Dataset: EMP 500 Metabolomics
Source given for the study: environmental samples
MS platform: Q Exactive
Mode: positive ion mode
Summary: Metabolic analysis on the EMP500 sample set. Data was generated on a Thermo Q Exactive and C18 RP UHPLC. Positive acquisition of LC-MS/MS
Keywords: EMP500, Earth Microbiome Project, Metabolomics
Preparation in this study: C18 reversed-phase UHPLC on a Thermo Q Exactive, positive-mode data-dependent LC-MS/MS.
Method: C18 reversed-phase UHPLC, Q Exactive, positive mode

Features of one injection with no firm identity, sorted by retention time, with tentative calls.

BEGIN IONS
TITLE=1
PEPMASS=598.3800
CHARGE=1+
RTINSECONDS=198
55.0183 87 C3H3O+
73.0287 50 C3H5O2+
81.0702 87 C6H9+
86.9726 42
87.0442 63 C4H7O2+
89.0596 511 C4H9O2+
91.0539 56 C7H7+
99.0440 832 C5H7O2+
99.0802 52 C6H11O+
100.0473 48
101.0232 190 C4H5O3+
133.0857 260
147.1166 178 C11H15+
175.1122 82 C12H15O+
183.2094 39
255.1588 999 C14H23O4+
286.2725 45
322.2309 51
526.5316 53
END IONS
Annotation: Ion formula probably C28H56NO12+. This scan alone may not settle the call.

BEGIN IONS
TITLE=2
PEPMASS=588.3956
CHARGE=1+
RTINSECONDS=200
59.0494 28
67.0546 24
71.0496 25
73.0286 79 C3H5O2+
87.0441 102 C4H7O2+
89.0598 186 C4H9O2+
99.0441 144 C5H7O2+
103.0388 22
109.1013 33
133.0855 89
183.1379 23
199.1329 999 C11H19O3+
200.1361 38
213.1489 80 C12H21O3+
537.1448 22
END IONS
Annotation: Likely formula C27H54O12 ([M+NH4]+, ion C27H58NO12+).

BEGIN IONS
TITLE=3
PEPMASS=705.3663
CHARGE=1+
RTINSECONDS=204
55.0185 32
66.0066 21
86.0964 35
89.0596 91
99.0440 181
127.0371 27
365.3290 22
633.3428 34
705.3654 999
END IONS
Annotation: By mass alone: 89.0596 C4H9O2+, 86.0964 C5H12N+, 55.0185 C3H3O+. Often a marker: 89.0596 (polyethylene glycol unit), 86.0964 (leucine or isoleucine immonium); isomers are possible. Formula: undetermined. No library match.

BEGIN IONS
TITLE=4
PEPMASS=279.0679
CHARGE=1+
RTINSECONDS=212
95.0491 85 C6H7O+ (loss of C8H8O3S)
123.0440 374 C7H7O2+ (loss of C7H8O2S)
125.0597 268 C7H9O2+ (loss of C7H6O2S)
135.0552 308
171.0110 999 C7H7O3S+ (*S(=O)(=O)c1ccc(OC)cc1)
172.0145 31
279.0680 553 C14H15O4S+ (precursor)
END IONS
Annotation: [M+H]+ of C14H14O4S, probably 1-methoxy-4-(4-methoxyphenyl)sulfonylbenzene, COc1ccc(S(=O)(=O)c2ccc(OC)cc2)cc1. Class: Benzene and substituted derivatives.
Chance of each structure for C14H14O4S [M+H]+: 1-methoxy-4-(4-methoxyphenyl)sulfonylbenzene, COc1ccc(S(=O)(=O)c2ccc(OC)cc2)cc1 0.78; none of these 0.22

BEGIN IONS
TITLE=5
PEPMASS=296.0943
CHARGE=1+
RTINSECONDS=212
115.0753 999 C6H11O2+ (loss of C8H7NO2S)
116.0786 100
123.0440 89 C7H7O2+ (loss of C7H11NO2S)
125.0598 47 C7H9O2+ (loss of C7H9NO2S)
133.0650 30
135.0554 71
135.0806 34
171.0110 353 C7H7O3S+ (loss of C7H11NO)
232.9274 59
250.9389 25
255.1561 78
279.0680 566 C14H15O4S+ (loss of NH3)
280.0711 28
END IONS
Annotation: Ion formula probably C14H18NO4S+. Another ion of the same compound would help confirm this.

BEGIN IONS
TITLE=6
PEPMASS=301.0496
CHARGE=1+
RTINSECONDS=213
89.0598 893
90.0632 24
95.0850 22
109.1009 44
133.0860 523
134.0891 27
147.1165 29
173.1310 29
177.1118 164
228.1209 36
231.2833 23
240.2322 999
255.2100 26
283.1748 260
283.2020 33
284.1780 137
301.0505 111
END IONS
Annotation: Ion formula C14H14NaO4S+; adduct and structure open. Another ion of the same compound would help confirm this.

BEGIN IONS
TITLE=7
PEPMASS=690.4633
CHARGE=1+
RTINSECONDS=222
57.0704 38
87.0441 21
89.0597 176 C4H9O2+ (*CCOCCO)
133.0859 109
171.1379 999 C10H19O2+ (*CCOC(=O)CCCCCCC)
172.1414 41
177.1119 23
END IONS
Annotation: [M+NH4]+ of C32H64O14, probably CCCCCCCC(=O)OCCOCCOCCOCCOCCOCCOCCOCCOCCOCCOCCOCCO. Class: Fatty Acyls.
Chance of each structure for C32H64O14 [M+NH4]+: CCCCCCCC(=O)OCCOCCOCCOCCOCCOCCOCCOCCOCCOCCOCCOCCO 0.76; none of these 0.24

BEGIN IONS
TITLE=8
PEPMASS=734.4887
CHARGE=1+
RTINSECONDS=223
63.8997 29
65.8816 37
70.9776 37
72.0874 31
79.9240 38
82.9141 34
89.0596 240 C4H9O2+ (*CCOCCO)
127.1116 39
133.0858 177
171.1378 999 C10H19O2+ (*CCOC(=O)CCCCCCC)
255.7583 39
403.1143 48
548.0031 39
END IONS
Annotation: [M+NH4]+ of C34H68O15, probably CCCCCCCC(=O)OCCOCCOCCOCCOCCOCCOCCOCCOCCOCCOCCOCCOCCO. Class: Fatty Acyls.
Chance of each structure for C34H68O15 [M+NH4]+: CCCCCCCC(=O)OCCOCCOCCOCCOCCOCCOCCOCCOCCOCCOCCOCCOCCO 0.70; CCCCC(CC)C(=O)OCCOCCOCCOCCOCCOCCOCCOCCOCCOCCOCCOCCOCCO 0.04; none of these 0.26

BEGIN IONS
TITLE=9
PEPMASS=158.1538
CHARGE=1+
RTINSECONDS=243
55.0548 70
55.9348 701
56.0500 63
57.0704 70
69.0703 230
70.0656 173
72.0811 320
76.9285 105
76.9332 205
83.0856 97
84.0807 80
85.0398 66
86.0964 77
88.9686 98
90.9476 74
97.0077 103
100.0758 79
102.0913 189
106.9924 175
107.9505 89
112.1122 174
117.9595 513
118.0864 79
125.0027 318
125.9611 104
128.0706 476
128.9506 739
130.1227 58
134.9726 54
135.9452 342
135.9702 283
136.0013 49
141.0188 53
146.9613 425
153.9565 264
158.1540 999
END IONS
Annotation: Ion formula probably C9H20NO+. This scan alone may not settle the call. Much of the strong signal is not assigned to this ion.

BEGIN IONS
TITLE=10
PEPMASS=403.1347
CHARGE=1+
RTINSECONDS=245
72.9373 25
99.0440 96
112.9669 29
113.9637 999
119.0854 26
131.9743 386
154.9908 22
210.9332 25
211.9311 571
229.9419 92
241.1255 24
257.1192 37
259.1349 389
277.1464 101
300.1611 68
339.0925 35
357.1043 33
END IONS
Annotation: Probably not a sample metabolite as such: iron adduct ion, FeC16H31N2O4S+.

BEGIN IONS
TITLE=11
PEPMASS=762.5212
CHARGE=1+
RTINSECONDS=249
89.0597 162 C4H9O2+ (*CCOCCO)
133.0858 115
199.1692 999 C12H23O2+ (*CCOC(=O)CCCCCCCCC)
200.1731 45
343.1324 48
END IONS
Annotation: [M+NH4]+ of C36H72O15, probably CCCCCCCCCC(=O)OCCOCCOCCOCCOCCOCCOCCOCCOCCOCCOCCOCCOCCO. Class: Fatty Acyls.
Chance of each structure for C36H72O15 [M+NH4]+: CCCCCCCCCC(=O)OCCOCCOCCOCCOCCOCCOCCOCCOCCOCCOCCOCCOCCO 0.72; none of these 0.28

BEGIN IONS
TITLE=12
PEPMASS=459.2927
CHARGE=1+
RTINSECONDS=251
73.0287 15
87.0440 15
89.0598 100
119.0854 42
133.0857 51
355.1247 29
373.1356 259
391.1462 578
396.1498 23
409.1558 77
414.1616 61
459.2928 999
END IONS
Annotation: By mass alone: 119.0854 C9H11+, 89.0598 C4H9O2+. Often a marker: 89.0598 (polyethylene glycol unit); isomers are possible. Formula: undetermined. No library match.

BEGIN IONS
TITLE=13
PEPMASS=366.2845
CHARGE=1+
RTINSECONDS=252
171.1383 22
185.0431 46
199.1692 999 C12H23O2+ (loss of C6H17NO4)
200.1736 49
203.0527 109
204.0571 60
END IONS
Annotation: Tentatively 2-[2-[2-(2-hydroxyethoxy)ethoxy]ethoxy]ethyl decanoate, CCCCCCCCCC(=O)OCCOCCOCCOCCO or a related isomer (C18H36O6, [M+NH4]+). Class: Fatty Acyls.
Chance of each structure for C18H36O6 [M+NH4]+: 2-[2-[2-(2-hydroxyethoxy)ethoxy]ethoxy]ethyl decanoate, CCCCCCCCCC(=O)OCCOCCOCCOCCO 0.43; none of these 0.57

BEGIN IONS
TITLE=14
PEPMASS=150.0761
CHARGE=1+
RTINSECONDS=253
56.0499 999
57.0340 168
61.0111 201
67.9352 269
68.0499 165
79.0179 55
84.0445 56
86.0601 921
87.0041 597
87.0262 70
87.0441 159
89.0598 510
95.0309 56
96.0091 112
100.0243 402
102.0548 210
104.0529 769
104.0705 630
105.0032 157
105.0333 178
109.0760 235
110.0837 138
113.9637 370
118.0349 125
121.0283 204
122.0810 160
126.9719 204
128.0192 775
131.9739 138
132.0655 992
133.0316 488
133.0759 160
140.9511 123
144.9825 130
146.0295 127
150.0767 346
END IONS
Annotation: Likely formula C5H11NO4 ([M+H]+, ion C5H12NO4+).

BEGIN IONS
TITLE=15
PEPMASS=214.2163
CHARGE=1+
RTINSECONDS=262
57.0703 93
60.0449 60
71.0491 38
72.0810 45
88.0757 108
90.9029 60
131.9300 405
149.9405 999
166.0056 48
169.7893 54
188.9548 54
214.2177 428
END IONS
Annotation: Likely inorganic or metal-containing ion.
